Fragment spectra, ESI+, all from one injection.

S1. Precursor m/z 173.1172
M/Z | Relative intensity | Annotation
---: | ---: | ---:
81.0701 | 30 | 
87.0443 | 35 | 
90.9034 | 76 | 
95.0855 | 126 | C7H11+ loss of C2H6O3
100.1120 | 146 | 
109.1012 | 999 | C8H13+ loss of CH2O2 + H2O
116.0707 | 32 | 
122.0193 | 202 | 
128.1430 | 109 | 
132.0037 | 81 | 
137.0962 | 78 | C9H13O+ loss of 2 H2O
149.9406 | 148 | 
150.0144 | 357 | 
155.1067 | 33 | 
Assignment: Ion C9H17O3+, likely [M+H]+ of C9H16O3; structure open. Confidence 0.89. Retention 2.5 min.
Structure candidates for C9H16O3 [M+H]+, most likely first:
FA 9:1+1O, O=CCCCCCCCC(=O)O 6%
8-oxo-nonanoic acid, CC(=O)CCCCCCC(=O)O 6%
none of these 88%

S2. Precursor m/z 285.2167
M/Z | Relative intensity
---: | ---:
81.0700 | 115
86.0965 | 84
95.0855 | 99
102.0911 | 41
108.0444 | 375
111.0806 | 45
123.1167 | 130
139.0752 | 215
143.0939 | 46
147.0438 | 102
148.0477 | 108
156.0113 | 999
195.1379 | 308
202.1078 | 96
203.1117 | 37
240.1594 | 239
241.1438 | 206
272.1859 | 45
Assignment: Neutral losses: C2H7N to 240.1594. Low-mass fragments fit 123.1167 C9H15+, 95.0855 C7H11+, 86.0965 C5H12N+, 81.0700 C6H9+. Retention 2.8 min.

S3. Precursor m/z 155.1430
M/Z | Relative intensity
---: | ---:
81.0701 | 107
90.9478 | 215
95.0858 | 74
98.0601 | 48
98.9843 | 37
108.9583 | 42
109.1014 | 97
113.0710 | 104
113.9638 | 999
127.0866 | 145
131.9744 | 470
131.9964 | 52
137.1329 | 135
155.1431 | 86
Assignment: Ion C10H19O+, likely [M+H]+ of C10H18O; structure open. Much of the strong signal is not assigned to this ion. Retention 3.5 min.

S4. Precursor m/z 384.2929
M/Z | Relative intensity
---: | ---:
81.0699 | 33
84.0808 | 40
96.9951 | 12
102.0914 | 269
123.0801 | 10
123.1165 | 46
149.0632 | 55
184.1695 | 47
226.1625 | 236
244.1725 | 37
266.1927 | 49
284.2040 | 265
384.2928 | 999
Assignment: Formula candidates: C22H42NO2S+ (score 0.68, explains 94%). Top candidate: [M+H]+ of C22H41NO2S. Under C22H42NO2S+: assigned ions: 284.2040 C16H30NOS+, 266.1927 C16H28NS+, 244.1725 C13H26NOS+, 226.1625 C13H24NS+, 184.1695 C11H22NO+, 149.0632 C6H13O2S+, 123.1165 C9H15+, 102.0914 C5H12NO+, 84.0808 C5H10N+, 81.0699 C6H9+. Retention 3.6 min.

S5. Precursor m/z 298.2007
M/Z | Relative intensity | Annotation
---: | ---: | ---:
81.0700 | 73 | C6H9+
83.0856 | 66 | C6H11+
95.0856 | 98 | C7H11+
109.1010 | 91 | C8H13+ loss of C8H15NO4
121.1014 | 57 | C9H13+ loss of C7H15NO4
123.1164 | 52 | C9H15+ loss of C7H13NO4
168.1019 | 380 | C9H14NO2+ loss of C7H14O2
182.1178 | 220 | C10H16NO2+ loss of C6H12O2
210.1125 | 999 | C11H16NO3+ loss of C5H12O
242.1389 | 76 | C12H20NO4+ loss of C4H8
263.2012 | 84 | 
280.2346 | 127 | 
Assignment: Ion C16H28NO4+, likely [M+H]+ of C16H27NO4; structure open. Confidence 0.74. Retention 5.1 min.

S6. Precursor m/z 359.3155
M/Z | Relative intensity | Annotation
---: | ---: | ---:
81.0701 | 580 | C6H9+
83.0857 | 294 | C6H11+
85.1012 | 320 | C6H13+
95.0492 | 98 | C6H7O+
95.0856 | 999 | C7H11+
97.1011 | 301 | C7H13+
107.0852 | 82 | C8H11+
109.1012 | 551 | C8H13+
111.1167 | 210 | C8H15+
113.0597 | 267 | C6H9O2+
119.0855 | 85 | C9H11+
121.1010 | 261 | C9H13+
123.1170 | 311 | C9H15+
135.1168 | 110 | C10H15+
137.1325 | 200 | C10H17+
149.1328 | 183 | C11H17+
267.2689 | 106 | C18H35O+ loss of C3H8O3
341.3083 | 541 | 
Assignment: Probably MG 18:0, C21H42O4, as [M+H]+. Confidence 0.76. Retention 6.8 min.

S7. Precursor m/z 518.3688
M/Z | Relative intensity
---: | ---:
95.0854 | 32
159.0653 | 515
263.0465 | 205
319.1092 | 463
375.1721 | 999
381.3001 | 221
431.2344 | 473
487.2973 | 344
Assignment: Tentative composition C27H52NO8+. This ion alone may not settle the call. Much of the strong signal is not assigned to this ion. Retention 6.9 min.

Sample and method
Organism: Homo sapiens
Acquired on: Q Exactive
Material: tooth powder
Extract: methanol-water (1:1)
Clinical group: no disease reported
Method: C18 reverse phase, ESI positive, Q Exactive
Study: phase2 1000 teeth
Repository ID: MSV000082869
